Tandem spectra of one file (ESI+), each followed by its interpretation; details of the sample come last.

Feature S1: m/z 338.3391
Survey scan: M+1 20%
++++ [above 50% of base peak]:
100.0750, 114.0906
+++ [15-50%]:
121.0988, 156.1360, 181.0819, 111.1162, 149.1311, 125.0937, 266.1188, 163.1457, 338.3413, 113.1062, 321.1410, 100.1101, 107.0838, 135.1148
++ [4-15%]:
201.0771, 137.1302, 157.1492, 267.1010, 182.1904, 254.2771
The ion is C22H44NO+. This scan alone may not settle the call. tR 48 s. CE 24.6.

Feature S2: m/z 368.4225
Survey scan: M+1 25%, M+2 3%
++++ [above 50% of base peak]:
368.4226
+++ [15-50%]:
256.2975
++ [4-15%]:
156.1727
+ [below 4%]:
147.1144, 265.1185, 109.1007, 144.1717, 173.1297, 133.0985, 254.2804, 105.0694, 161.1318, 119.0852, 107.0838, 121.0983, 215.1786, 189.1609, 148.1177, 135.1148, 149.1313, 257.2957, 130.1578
The ion is C25H54N+. This scan alone may not settle the call. tR 55 s. CE 27.

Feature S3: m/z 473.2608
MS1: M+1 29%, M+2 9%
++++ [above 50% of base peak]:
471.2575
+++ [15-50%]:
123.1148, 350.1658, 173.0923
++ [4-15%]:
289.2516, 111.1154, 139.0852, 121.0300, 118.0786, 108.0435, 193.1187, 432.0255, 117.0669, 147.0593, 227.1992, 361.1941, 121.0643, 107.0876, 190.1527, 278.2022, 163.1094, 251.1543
Small ions: 139.0852 C7H11N2O+, 111.1154 C8H15+, 108.0435 C6H6NO+. No formula scored well. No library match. tR 56 s. CE 35.4.

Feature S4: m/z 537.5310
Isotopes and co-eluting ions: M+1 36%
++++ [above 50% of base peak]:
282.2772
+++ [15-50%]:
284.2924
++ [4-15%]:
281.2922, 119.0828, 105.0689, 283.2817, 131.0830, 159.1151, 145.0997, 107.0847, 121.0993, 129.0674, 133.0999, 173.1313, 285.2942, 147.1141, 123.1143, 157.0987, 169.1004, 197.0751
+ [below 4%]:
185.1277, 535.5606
C34H69N2O2+; most likely C34H68N2O2 as [M+H]+. No structure assigned. This scan alone may not settle the call. tR 57 s. CE 41.
Candidates for C34H68N2O2 [M+H]+, with the chance of each: N-[2-(hexadecanoylamino)ethyl]hexadecanamide, CCCCCCCCCCCCCCCC(=O)NCCNC(=O)CCCCCCCCCCCCCCC, p=45%; not listed, p=55%
Peak assignments: 105.0689 C8H9+; 107.0847 C8H11+; 121.0993 C9H13+; 133.0999 C10H13+; 145.0997 C11H13+; 157.0987 C12H13+; 159.1151 C12H15+; 173.1313 C13H17+; 281.2922 C18H37N2+; 282.2772 C18H36NO+; 284.2924 C18H38NO+

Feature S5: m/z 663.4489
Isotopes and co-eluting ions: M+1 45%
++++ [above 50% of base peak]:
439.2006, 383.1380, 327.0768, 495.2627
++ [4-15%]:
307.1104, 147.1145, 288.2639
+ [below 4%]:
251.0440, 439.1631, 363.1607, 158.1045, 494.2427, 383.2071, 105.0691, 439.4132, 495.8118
Likely Tris(2,4-di-tert-butylphenyl)phosphate, CC(C)(C)c1ccc(OP(=O)(Oc2ccc(C(C)(C)C)cc2C(C)(C)C)Oc2ccc(C(C)(C)C)cc2C(C)(C)C)c(C(C)(C)C)c1 or a close isomer (C42H63O4P, [M+H]+). Likely class: Organic phosphoric acids and derivatives. tR 60 s. CE 51.
Candidates for C42H63O4P [M+H]+, with the chance of each: Tris(2,4-di-tert-butylphenyl)phosphate, CC(C)(C)c1ccc(OP(=O)(Oc2ccc(C(C)(C)C)cc2C(C)(C)C)Oc2ccc(C(C)(C)C)cc2C(C)(C)C)c(C(C)(C)C)c1, p=42%; tris(3,5-ditert-butylphenyl) phosphate, CC(C)(C)c1cc(OP(=O)(Oc2cc(C(C)(C)C)cc(C(C)(C)C)c2)Oc2cc(C(C)(C)C)cc(C(C)(C)C)c2)cc(C(C)(C)C)c1, p=3%; not listed, p=55%
Peak assignments: 147.1145 C11H15+; 383.1380 C22H24O4P+; 439.2006 C26H32O4P+; 495.2627 C30H40O4P+

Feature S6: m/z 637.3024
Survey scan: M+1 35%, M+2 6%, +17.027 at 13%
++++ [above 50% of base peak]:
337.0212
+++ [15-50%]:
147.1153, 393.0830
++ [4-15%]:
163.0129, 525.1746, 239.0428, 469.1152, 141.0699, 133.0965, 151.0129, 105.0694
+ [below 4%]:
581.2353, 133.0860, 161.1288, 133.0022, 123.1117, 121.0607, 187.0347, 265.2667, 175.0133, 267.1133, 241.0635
Ion formula probably C33H51O8P2+. tR 60 s. CE 49.
Candidates for C33H50O8P2 [M+H]+, with the chance of each: CC(C)(C)c1ccc(OP2(=O)OCC3(CO2)COP(=O)(Oc2ccc(C(C)(C)C)cc2C(C)(C)C)OC3)c(C(C)(C)C)c1, p=15%; CC(C)(C)c1cccc(C(C)(C)C)c1OP1(=O)OCC2(CO1)COP(=O)(Oc1c(C(C)(C)C)cccc1C(C)(C)C)OC2 (in silico), p=7%; not listed, p=78%
Peak assignments: 105.0694 C8H9+; 147.1153 C11H15+; 239.0428 C4H17O7P2+; 337.0212 C11H15O8P2+; 393.0830 C15H23O8P2+; 525.1746 C25H35O8P2+

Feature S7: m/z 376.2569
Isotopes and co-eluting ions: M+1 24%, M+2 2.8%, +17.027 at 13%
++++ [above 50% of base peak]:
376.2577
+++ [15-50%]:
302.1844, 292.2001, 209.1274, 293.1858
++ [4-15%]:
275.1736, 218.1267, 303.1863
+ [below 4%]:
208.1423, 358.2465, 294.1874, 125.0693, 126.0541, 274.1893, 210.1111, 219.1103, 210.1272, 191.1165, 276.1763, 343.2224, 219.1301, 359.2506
Tentatively CC(C)(C)C(=O)Nc1cc(NC(=O)C(C)(C)C)cc(NC(=O)C(C)(C)C)c1 or a related isomer (C21H33N3O3, [M+H]+). Likely class: Benzene and substituted derivatives. tR 60 s. CE 28.
Candidates for C21H33N3O3 [M+H]+, with the chance of each: CC(C)(C)C(=O)Nc1cc(NC(=O)C(C)(C)C)cc(NC(=O)C(C)(C)C)c1, p=41%; not listed, p=59%
Peak assignments: 125.0693 C6H9N2O+; 126.0541 C6H8NO2+; 208.1423 C11H18N3O+; 209.1274 C11H17N2O2+; 210.1111 C11H16NO3+; 218.1267 C12H16N3O+; 219.1103 C12H15N2O2+; 274.1893 C16H24N3O+; 275.1736 C16H23N2O2+; 293.1858 C19H23N3+•; 358.2465 C21H32N3O2+ loss of H2O; 376.2577 C21H34N3O3+ (precursor)

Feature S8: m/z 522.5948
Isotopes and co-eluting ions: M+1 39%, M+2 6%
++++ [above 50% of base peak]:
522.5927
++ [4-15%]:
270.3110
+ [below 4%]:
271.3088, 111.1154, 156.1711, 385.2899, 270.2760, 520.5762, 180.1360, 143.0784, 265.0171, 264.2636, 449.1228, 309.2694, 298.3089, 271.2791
Ion formula probably C36H76N+. This scan alone may not settle the call. tR 60 s. CE 39.

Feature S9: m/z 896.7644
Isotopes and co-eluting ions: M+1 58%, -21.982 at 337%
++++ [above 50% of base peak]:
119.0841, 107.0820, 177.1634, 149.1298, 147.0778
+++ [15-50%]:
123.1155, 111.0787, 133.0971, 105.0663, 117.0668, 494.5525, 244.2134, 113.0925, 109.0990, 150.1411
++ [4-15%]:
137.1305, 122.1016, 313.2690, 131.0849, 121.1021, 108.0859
Ion formula probably C57H102NO6+. This scan alone may not settle the call. Some main peaks are unassigned, so the spectrum may be mixed. tR 60 s. CE 69.

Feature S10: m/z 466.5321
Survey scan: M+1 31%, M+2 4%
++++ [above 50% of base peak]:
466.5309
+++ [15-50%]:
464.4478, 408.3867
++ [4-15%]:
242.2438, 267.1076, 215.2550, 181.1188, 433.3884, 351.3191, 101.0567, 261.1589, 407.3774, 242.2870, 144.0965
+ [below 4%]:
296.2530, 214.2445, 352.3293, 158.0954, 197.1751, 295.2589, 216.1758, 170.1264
Ion formula probably C32H68N+. This scan alone may not settle the call. tR 60 s. CE 35.

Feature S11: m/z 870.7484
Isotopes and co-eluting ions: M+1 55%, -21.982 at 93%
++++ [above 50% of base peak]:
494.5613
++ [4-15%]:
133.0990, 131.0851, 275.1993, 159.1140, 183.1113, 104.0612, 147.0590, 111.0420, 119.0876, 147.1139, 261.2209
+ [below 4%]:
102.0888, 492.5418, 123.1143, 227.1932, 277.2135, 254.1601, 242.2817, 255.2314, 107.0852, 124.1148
Ion formula probably C55H100NO6+. This scan alone may not settle the call. tR 61 s. CE 67.2.
Peak assignments: 131.0851 C10H11+; 133.0990 C10H13+; 494.5613 C34H72N+

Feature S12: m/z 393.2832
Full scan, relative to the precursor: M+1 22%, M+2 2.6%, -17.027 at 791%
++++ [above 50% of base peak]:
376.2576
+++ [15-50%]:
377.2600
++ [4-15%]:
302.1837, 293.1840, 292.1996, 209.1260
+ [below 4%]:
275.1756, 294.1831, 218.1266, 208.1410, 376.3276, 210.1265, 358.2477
The ion is C21H37N4O3+. tR 62 s. CE 29.

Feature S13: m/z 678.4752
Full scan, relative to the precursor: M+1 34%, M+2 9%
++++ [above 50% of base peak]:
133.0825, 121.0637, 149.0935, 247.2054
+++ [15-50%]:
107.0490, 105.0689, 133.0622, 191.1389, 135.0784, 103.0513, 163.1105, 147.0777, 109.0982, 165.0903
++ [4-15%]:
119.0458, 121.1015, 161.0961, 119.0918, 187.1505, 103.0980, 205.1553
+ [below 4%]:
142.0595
Small ions: 163.1105 C11H15O+, 121.0637 C8H9O+, 105.0689 C8H9+. No formula scored well. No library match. tR 62 s. CE 52.

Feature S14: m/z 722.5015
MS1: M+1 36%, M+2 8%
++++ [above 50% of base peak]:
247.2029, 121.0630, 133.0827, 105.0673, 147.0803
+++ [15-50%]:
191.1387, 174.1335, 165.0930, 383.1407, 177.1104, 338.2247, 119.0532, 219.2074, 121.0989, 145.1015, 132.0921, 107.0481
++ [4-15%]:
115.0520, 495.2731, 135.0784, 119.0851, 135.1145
Small ions: 174.1335 C6H16N5O+, 107.0481 C7H7O+. No formula scored well. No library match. tR 62 s. CE 55.

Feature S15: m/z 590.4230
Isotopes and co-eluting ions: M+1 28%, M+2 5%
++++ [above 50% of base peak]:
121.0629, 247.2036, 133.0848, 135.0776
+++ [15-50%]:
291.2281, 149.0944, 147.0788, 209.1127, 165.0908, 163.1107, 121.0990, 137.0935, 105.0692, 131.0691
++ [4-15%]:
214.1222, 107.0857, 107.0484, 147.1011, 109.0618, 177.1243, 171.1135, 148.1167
Ion formula probably C31H60NO9+. tR 63 s. CE 45.
Candidates for C31H56O9 [M+NH4]+, with the chance of each: CCCCCCCCCc1ccc(OCCOCCOCCOCCOCCOCCOCCOCCO)cc1, p=29%; not listed, p=71%
Peak assignments: 105.0692 C8H9+; 107.0484 C7H7O+; 121.0629 C8H9O+; 121.0990 C9H13+; 131.0691 C6H11O3+; 147.0788 C10H11O+; 147.1011 C7H15O3+; 149.0944 C10H13O+; 163.1107 C11H15O+; 247.2036 C17H27O+; 291.2281 C19H31O2+

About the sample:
Organism: Homo sapiens
MS platform: Agilent 6550 QTOF
Clinical group: unexplained infertility
Method: HILIC positive mode
Material: follicular fluid
Sample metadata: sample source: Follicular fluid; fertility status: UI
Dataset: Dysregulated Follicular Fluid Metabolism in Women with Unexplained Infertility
